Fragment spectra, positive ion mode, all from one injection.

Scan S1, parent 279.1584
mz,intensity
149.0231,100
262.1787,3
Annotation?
C16H23O4+; most likely C16H22O4 as [M+H]+. No structure assigned. Class: Benzene and substituted derivatives. Confidence 0.77. Eluted at 25.9 min.
Candidates for C16H22O4 [M+H]+, with the chance of each: Dibutyl phthalate, CCCCOC(=O)c1ccccc1C(=O)OCCCC: 0.27 | Diisobutyl phthalate, CC(C)COC(=O)c1ccccc1C(=O)OCC(C)C: 0.07 | Octyl hydrogen phthalate, CCCCCCCCOC(=O)c1ccccc1C(=O)O: 0.06 | not listed: 0.60
Peak formulas, by exact mass: m/z 149.0231 C8H5O3+

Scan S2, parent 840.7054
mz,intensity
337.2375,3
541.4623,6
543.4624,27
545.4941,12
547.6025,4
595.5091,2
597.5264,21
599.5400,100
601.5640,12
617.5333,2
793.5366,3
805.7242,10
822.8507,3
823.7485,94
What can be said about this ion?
Ion formula probably C53H94NO6+. Eluted at 25.9 min.
Peak formulas, by exact mass: m/z 541.4623 C36H61O3+ | m/z 543.4624 C32H63O6+ | m/z 545.4941 C36H65O3+ | m/z 599.5400 C40H71O3+

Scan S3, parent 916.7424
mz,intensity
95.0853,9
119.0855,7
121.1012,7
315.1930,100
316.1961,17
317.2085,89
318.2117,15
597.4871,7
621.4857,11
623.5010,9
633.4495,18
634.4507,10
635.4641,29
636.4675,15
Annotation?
Fragments with one fitting formula: 121.1012 C9H13+, 119.0855 C9H11+, 95.0853 C7H11+. No confident formula. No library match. Eluted at 25.9 min.

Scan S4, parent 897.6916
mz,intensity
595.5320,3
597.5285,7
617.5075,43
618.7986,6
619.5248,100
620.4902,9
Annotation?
C57H94NaO6+; most likely C57H94O6 as [M+Na]+. No structure assigned. Class: Glycerolipids. This scan alone may not settle the call. Confidence 0.89. Eluted at 26.0 min.
Peak formulas, by exact mass: m/z 619.5248 C37H72NaO5+

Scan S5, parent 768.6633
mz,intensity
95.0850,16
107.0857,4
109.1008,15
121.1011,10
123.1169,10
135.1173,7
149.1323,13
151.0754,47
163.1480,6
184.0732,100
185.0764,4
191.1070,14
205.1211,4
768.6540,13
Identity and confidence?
Fragments with one fitting formula: 163.1480 C12H19+, 151.0754 C9H11O2+, 149.1323 C11H17+, 135.1173 C10H15+, 123.1169 C9H15+, 121.1011 C9H13+, 109.1008 C8H13+, 95.0850 C7H11+. No confident formula. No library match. Eluted at 26.0 min.

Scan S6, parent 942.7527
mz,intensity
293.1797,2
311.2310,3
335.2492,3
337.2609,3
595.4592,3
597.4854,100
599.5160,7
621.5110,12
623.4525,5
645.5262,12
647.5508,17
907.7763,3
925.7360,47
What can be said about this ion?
Ion formula probably C61H100NO6+. Eluted at 26.0 min.
Peak formulas, by exact mass: m/z 597.4854 C39H65O4+ | m/z 599.5160 C43H67O+ | m/z 621.5110 C41H67NO3+•

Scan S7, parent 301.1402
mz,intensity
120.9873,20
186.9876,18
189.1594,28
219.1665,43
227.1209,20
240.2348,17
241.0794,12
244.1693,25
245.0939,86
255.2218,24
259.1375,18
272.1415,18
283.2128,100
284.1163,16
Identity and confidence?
Ion formula probably C16H22NaO4+. This scan alone may not settle the call. Much of the strong signal is not assigned to this ion. Eluted at 26.1 min.

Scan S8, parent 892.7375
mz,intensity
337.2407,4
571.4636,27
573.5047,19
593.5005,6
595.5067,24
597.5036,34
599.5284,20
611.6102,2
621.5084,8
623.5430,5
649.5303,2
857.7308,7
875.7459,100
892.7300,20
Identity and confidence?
Ion formula probably C57H98NO6+. Eluted at 26.2 min.

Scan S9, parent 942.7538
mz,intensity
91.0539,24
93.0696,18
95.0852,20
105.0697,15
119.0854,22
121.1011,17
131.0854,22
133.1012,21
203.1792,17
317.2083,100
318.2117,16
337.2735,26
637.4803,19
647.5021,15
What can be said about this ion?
The ion is C61H100NO6+. Class: Glycerolipids. Confidence 1.00. Eluted at 26.2 min.
Peak formulas, by exact mass: m/z 91.0539 C7H7+ | m/z 93.0696 C7H9+ | m/z 95.0852 C7H11+ | m/z 105.0697 C8H9+ | m/z 119.0854 C9H11+ | m/z 121.1011 C9H13+ | m/z 131.0854 C10H11+ | m/z 133.1012 C10H13+ | m/z 203.1792 C15H23+ | m/z 337.2735 C21H37O3+ | m/z 637.4803 C41H65O5+ | m/z 647.5021 C43H67O4+

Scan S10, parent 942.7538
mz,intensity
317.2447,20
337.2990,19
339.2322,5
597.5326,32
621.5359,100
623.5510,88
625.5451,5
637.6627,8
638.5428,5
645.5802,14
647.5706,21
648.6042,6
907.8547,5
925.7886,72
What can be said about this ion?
Ion formula probably C61H100NO6+. This scan alone may not settle the call. Eluted at 26.2 min.

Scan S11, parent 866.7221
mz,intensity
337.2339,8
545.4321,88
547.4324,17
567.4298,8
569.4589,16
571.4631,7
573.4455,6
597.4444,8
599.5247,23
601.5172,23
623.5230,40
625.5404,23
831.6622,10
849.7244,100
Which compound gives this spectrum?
Ion formula probably C55H96NO6+. Eluted at 26.2 min.

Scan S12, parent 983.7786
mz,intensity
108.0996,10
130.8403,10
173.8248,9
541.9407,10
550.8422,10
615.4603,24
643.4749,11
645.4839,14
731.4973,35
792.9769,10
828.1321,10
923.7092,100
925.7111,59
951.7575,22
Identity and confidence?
Ion formula probably C63H103N2O6+. This ion alone may not settle the call. Confidence 0.75. Eluted at 26.2 min.
Peak formulas, by exact mass: m/z 615.4603 C38H63O6+ | m/z 645.4839 C38H65N2O6+ | m/z 731.4973 C45H67N2O6+ | m/z 923.7092 C61H95O6+ | m/z 925.7111 C60H95NO6+• | m/z 951.7575 C62H99N2O5+

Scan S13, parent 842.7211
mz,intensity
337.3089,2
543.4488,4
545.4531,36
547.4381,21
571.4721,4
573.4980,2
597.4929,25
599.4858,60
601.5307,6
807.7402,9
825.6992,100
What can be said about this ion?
C53H96NO6+; most likely C53H92O6 as [M+NH4]+. No structure assigned. Eluted at 26.3 min.

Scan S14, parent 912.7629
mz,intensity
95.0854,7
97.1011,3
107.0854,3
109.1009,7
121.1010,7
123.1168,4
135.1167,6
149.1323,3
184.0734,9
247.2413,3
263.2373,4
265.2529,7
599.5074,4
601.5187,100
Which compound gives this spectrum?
Ion formula probably C57H102NO7+. Eluted at 26.4 min.
Peak formulas, by exact mass: m/z 95.0854 C7H11+ | m/z 109.1009 C8H13+ | m/z 121.1010 C9H13+ | m/z 135.1167 C10H15+ | m/z 265.2529 C18H33O+ | m/z 601.5187 C39H69O4+

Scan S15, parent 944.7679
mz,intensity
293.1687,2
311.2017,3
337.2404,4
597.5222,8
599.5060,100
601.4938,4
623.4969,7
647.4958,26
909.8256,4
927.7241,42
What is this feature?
Ion formula probably C61H102NO6+. This scan alone may not settle the call. Confidence 0.85. Eluted at 26.5 min.
Peak formulas, by exact mass: m/z 597.5222 C40H69O3+ | m/z 599.5060 C42H65NO+•

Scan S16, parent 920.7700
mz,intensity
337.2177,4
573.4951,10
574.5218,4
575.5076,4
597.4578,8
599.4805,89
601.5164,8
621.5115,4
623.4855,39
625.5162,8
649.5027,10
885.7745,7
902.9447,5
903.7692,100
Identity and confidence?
Ion formula probably C59H102NO6+. This scan alone may not settle the call. Eluted at 26.6 min.

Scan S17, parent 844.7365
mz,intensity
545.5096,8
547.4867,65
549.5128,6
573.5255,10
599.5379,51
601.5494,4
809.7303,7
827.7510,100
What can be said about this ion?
Ion formula probably C53H98NO6+. Much of the strong signal is not assigned to this ion. Eluted at 26.7 min.

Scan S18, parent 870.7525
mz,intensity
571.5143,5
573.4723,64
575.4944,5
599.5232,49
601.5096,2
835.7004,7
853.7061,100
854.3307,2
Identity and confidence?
Ion formula probably C55H100NO6+. Confidence 0.82. Eluted at 26.8 min.
Peak formulas, by exact mass: m/z 573.4723 C36H63NO4+• | m/z 599.5232 C36H71O6+

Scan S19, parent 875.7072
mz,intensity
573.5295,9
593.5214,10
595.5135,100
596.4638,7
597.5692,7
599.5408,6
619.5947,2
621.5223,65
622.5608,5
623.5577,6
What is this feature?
The ion is C55H96NaO6+. This scan alone may not settle the call. Eluted at 26.8 min.

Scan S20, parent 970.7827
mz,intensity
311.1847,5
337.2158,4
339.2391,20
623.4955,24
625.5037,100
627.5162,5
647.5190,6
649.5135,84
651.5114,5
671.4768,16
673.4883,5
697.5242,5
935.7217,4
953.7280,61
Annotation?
Ion formula probably C63H104NO6+. This scan alone may not settle the call. Eluted at 26.8 min.

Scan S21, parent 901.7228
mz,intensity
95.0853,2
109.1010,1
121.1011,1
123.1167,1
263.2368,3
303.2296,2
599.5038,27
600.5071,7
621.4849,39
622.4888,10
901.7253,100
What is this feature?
Ion formula probably C57H98NaO6+. Eluted at 26.8 min.
Peak formulas, by exact mass: m/z 95.0853 C7H11+ | m/z 263.2368 C18H31O+ | m/z 303.2296 C18H32NaO2+ | m/z 599.5038 C39H67O4+ | m/z 901.7253 precursor

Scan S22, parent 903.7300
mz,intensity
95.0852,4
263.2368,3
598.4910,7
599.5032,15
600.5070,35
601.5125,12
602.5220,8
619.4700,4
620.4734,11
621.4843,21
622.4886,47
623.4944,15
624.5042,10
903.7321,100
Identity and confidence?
Fragments with one fitting formula: 95.0852 C7H11+. No confident formula. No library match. Eluted at 26.9 min.

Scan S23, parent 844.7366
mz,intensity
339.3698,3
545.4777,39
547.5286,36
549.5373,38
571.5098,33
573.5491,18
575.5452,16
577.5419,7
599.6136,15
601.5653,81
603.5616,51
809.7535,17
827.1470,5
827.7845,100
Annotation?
Ion formula probably C53H98NO6+. Class: Glycerolipids. Confidence 0.77. Eluted at 26.9 min.
Peak formulas, by exact mass: m/z 545.4777 C32H65O6+ | m/z 549.5373 C40H69+ | m/z 571.5098 C38H67O3+ | m/z 573.5491 C38H71NO2+• | m/z 599.6136 C42H79O+

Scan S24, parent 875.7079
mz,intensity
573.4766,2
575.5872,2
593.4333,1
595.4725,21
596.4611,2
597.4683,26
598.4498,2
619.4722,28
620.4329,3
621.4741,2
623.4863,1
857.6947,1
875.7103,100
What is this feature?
The ion is C55H96NaO6+. This scan alone may not settle the call. Eluted at 26.9 min.

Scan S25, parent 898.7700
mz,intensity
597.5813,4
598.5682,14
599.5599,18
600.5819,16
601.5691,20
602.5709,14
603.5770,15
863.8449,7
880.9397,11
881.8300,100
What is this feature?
The ion is C57H102NO6+. What was isolated is the M+2 isotope of that ion. Eluted at 27.0 min.

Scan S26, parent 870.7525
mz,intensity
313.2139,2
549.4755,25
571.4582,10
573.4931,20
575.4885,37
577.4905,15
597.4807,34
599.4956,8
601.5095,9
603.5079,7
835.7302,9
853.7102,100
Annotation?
Ion formula probably C55H100NO6+. This scan alone may not settle the call. Eluted at 27.0 min.

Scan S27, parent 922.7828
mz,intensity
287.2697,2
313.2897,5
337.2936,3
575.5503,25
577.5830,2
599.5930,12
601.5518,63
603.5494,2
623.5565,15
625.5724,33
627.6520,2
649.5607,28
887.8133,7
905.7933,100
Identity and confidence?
The ion is C59H104NO6+. This scan alone may not settle the call. Eluted at 27.1 min.

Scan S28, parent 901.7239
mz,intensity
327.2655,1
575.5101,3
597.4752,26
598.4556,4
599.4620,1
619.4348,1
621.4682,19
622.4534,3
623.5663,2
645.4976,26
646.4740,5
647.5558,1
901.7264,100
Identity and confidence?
The ion is C57H98NaO6+. This scan alone may not settle the call. Eluted at 27.1 min.

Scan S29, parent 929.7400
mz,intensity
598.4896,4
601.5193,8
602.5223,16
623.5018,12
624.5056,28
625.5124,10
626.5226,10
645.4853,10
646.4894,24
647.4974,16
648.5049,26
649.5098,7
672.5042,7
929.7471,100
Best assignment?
No confident formula. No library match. Eluted at 27.2 min.

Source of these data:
Source: Homo sapiens
Acquired on: LTQ Velos ETD
Material: blood plasma
Method: LC-MS/MS lipidomics, positive mode
Clinical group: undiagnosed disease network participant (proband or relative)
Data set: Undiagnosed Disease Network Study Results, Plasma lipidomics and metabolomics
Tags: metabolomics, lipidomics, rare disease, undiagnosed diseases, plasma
